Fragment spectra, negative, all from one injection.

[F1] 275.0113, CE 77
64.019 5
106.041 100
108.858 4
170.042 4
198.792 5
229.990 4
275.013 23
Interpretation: Candidate ion formulas, none certain: C9H9Cl2N4O2- (69% of fragment height). RT = 2.6 min

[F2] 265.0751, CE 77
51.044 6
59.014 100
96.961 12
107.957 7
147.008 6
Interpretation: C10H17O6S-; most likely C10H18O6S as [M-H]-. No structure assigned. A better scan would help confirm this. RT = 2.6 min

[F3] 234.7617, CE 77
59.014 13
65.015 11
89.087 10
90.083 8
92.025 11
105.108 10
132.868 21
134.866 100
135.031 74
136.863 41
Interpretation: Likely inorganic or metal-containing ion. RT = 2.6 min

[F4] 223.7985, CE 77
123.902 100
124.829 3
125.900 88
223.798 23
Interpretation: Likely inorganic or metal-containing ion. A better scan would help confirm this. RT = 2.7 min

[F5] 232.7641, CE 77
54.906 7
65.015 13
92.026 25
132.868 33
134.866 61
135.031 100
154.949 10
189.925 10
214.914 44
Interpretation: Likely inorganic or metal-containing ion. The spectrum may be mixed. RT = 2.7 min

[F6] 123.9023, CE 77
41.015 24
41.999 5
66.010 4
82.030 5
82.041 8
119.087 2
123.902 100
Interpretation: No confident match or formula. RT = 2.7 min

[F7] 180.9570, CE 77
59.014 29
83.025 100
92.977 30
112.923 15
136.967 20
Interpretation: Unassigned. The spectrum may be mixed. RT = 2.7 min

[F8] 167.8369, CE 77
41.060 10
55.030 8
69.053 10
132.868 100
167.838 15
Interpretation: Likely inorganic or metal-containing ion. A better scan would help confirm this. RT = 2.7 min

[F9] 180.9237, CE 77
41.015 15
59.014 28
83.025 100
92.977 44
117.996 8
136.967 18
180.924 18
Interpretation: No confident match or formula. RT = 2.7 min

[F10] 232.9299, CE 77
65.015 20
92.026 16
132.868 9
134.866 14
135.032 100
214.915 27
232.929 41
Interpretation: Unknown. RT = 2.7 min

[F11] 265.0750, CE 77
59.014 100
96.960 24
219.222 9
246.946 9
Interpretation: Best ion formula, uncertain: C10H17O6S-. RT = 2.7 min

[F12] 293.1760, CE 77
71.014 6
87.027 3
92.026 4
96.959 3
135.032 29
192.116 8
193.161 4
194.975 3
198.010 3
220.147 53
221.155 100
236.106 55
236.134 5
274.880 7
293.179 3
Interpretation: Tentatively CC(C)(C)C1=CC(O)(CCC(=O)O)C=C(C(C)(C)C)C1=O (C17H26O4, [M-H]-). RT = 2.7 min.
Candidates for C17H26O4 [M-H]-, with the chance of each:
CC(C)(C)C1=CC(O)(CCC(=O)O)C=C(C(C)(C)C)C1=O 54%
2-(3,5-ditert-butyl-4-hydroxyphenoxy)propanoic acid, CC(Oc1cc(C(C)(C)C)c(O)c(C(C)(C)C)c1)C(=O)O 14%
not listed 32%

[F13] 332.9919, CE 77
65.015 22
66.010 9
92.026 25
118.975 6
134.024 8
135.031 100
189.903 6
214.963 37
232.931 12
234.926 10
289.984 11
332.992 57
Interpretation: Not annotated. RT = 2.7 min

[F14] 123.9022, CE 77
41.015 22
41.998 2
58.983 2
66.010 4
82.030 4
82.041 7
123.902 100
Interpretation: Unknown. RT = 2.7 min

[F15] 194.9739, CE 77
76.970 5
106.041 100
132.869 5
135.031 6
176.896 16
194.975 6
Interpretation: Likely inorganic or metal-containing ion. A better scan would help confirm this. RT = 2.7 min

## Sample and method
Mass spectrometer: Thermo Orbitrap Exploris 240
Run type: pooled QC
Sample metadata: material: Bacterial cells
Project: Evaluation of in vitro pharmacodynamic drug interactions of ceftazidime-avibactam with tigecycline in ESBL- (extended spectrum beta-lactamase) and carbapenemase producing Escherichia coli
